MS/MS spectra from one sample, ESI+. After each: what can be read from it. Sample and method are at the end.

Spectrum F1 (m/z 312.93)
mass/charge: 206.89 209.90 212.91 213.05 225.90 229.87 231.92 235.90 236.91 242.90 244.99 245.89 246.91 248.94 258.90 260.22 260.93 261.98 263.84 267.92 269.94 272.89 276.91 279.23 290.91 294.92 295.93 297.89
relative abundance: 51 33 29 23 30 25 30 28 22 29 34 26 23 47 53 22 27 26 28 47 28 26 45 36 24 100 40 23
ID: Reads as inorganic or metal-containing ion. Eluted at 129 s.

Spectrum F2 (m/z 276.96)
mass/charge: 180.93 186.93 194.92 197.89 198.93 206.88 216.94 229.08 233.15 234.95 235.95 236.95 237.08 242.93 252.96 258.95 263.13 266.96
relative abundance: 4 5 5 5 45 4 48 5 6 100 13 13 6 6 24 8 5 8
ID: Reads as inorganic or metal-containing ion. Eluted at 158 s.

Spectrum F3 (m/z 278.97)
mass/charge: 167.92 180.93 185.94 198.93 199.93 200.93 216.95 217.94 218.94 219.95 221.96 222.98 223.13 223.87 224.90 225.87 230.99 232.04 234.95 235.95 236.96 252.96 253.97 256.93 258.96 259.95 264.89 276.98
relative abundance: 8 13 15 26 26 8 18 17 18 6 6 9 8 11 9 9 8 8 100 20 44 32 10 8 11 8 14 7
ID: Reads as inorganic or metal-containing ion. Eluted at 116 s.

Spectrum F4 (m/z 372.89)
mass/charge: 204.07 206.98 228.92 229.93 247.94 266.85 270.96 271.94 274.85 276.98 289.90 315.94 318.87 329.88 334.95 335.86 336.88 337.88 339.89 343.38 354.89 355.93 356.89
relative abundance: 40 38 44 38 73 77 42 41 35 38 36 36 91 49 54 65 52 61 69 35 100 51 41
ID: Reads as inorganic or metal-containing ion. Eluted at 165 s.

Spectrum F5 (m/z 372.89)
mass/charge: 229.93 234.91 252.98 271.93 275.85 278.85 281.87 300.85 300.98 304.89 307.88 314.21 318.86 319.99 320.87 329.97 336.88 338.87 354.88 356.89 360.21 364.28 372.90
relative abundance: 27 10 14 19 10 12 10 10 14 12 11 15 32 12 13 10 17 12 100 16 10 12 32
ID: Reads as inorganic or metal-containing ion. Eluted at 108 s.

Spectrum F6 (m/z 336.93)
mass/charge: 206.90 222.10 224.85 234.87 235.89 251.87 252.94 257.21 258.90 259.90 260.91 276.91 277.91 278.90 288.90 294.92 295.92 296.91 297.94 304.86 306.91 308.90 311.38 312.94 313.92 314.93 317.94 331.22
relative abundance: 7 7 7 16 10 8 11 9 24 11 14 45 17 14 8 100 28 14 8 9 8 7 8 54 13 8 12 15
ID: Reads as inorganic or metal-containing ion. Eluted at 112 s.

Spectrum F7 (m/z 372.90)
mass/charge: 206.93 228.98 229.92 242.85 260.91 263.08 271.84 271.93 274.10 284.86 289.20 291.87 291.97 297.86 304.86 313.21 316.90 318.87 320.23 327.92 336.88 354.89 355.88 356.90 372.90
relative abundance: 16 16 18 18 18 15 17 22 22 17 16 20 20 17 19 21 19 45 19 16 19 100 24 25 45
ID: Reads as inorganic or metal-containing ion. Eluted at 152 s.

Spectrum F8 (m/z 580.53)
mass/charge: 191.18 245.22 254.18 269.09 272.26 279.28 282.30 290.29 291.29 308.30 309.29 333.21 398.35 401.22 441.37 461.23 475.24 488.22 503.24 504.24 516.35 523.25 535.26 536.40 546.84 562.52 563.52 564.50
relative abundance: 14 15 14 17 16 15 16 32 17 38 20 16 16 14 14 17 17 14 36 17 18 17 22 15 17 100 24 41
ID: Ion formula probably C36H70NO4+. A better scan would help confirm this. Eluted at 535 s.

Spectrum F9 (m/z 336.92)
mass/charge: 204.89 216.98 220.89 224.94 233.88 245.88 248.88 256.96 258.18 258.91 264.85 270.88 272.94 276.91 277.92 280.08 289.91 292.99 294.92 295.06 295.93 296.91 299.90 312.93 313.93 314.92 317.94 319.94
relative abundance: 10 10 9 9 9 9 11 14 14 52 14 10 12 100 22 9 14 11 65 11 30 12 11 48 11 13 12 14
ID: Reads as inorganic or metal-containing ion. Eluted at 115 s.

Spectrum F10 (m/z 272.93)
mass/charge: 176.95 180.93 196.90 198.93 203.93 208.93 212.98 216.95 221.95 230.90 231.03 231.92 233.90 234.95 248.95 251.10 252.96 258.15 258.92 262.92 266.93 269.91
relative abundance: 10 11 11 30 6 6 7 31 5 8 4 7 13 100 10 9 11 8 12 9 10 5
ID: Reads as inorganic or metal-containing ion. Eluted at 183 s.

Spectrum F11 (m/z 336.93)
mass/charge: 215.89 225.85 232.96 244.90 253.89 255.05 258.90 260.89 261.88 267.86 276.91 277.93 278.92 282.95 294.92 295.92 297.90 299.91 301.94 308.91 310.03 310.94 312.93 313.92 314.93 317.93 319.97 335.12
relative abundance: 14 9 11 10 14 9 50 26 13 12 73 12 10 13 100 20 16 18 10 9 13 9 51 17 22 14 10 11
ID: Reads as inorganic or metal-containing ion. Eluted at 100 s.

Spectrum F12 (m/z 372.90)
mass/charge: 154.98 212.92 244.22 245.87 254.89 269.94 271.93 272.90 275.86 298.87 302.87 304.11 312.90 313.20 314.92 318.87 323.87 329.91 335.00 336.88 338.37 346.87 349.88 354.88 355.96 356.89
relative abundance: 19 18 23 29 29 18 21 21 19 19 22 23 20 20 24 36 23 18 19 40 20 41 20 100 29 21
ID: Reads as inorganic or metal-containing ion. Eluted at 167 s.

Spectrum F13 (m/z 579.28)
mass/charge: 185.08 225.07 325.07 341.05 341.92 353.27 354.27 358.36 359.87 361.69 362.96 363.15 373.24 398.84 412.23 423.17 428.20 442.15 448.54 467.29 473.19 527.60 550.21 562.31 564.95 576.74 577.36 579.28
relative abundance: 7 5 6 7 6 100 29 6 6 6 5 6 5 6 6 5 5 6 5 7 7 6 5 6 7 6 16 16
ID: A weak lead: SQMG 16:0, C25H48O11S, [M+Na]+. Eluted at 331 s.

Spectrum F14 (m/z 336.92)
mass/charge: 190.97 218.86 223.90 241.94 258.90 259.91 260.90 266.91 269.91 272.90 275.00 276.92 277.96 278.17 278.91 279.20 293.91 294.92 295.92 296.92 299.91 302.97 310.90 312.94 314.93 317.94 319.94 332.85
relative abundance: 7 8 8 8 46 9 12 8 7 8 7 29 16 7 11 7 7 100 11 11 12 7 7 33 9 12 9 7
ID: Reads as inorganic or metal-containing ion. Eluted at 120 s.

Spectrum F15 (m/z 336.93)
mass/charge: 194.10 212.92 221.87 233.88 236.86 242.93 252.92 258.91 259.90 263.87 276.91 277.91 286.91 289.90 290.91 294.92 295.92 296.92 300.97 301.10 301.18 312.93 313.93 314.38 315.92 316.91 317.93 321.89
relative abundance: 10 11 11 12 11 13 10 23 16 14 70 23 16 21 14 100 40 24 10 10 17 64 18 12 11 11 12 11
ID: Reads as inorganic or metal-containing ion. Eluted at 98 s.

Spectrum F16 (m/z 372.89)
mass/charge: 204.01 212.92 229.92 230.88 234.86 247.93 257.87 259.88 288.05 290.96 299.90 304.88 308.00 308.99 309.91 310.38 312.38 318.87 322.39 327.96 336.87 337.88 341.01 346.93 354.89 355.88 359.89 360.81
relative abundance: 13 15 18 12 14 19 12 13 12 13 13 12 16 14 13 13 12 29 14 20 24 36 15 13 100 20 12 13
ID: Reads as inorganic or metal-containing ion. Eluted at 114 s.

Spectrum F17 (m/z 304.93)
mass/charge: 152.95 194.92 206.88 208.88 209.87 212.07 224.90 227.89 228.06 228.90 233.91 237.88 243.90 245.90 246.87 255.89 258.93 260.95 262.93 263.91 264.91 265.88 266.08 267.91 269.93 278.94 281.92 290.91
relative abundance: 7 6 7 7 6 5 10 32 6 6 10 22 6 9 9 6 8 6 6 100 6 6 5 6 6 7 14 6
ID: Reads as inorganic or metal-containing ion. Eluted at 79 s.

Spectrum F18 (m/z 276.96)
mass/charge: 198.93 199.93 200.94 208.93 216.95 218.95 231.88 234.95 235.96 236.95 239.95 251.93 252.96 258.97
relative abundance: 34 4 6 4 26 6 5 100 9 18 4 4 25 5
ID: Reads as inorganic or metal-containing ion. Eluted at 153 s.

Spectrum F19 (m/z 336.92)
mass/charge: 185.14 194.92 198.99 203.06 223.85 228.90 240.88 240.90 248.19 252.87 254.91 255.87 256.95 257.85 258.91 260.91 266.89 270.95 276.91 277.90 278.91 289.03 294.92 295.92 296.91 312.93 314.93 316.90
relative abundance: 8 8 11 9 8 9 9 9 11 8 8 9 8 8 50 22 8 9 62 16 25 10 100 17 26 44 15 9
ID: Reads as inorganic or metal-containing ion. Eluted at 103 s.

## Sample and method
Species: Cyanobacteria
Acquired on: microTOF LC
Preparation in this study: Crude extracts and 75% and 100% MeOH fractions after C8 chromatography; analysed by LC-MS on a microTOF LC instrument.
Method: microTOF LC
Material: culture extract
Setting: freshwater
Data set: Freshwater Cyanobacteria Crudes and Fractions University of Hawaii at Manoa
Tags: Freshwater Cyanobacteria
Accession: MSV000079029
